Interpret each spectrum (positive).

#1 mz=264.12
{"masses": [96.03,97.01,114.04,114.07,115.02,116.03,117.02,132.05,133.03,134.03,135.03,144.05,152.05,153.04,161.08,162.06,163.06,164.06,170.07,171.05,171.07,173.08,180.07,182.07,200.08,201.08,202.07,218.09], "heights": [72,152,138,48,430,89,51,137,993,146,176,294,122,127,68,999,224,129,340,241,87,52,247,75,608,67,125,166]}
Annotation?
Ion formula probably C9H18N3O6+. A better scan would help confirm this. It comes off at 68 s. Collision energy 15.

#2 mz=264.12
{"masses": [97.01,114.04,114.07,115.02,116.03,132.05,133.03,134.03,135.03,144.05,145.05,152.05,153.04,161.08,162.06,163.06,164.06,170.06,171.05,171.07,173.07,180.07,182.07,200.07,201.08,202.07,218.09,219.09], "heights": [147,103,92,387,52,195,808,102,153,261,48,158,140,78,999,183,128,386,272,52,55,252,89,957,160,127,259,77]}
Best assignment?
Ion formula probably C9H18N3O6+. A better scan would help confirm this. It comes off at 70 s. Collision energy 15.

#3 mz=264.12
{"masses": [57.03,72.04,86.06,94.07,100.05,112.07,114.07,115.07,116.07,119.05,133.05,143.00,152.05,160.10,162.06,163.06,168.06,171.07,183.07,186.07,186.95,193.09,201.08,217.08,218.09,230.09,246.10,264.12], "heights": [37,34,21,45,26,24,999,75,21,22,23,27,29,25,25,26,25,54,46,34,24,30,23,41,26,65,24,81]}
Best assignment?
C9H18N3O6+; most likely C9H17N3O6 as [M+H]+. No structure assigned. A better scan would help confirm this. It comes off at 72 s. Collision energy 15.
Structure candidates for C9H17N3O6 [M+H]+, most likely first: Creatine riboside, CN(CC(=O)O)C(N)=NC1OC(CO)C(O)C1O: 35%; none of these: 65%

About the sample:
Instrument: Waters SYNAPT G2-S
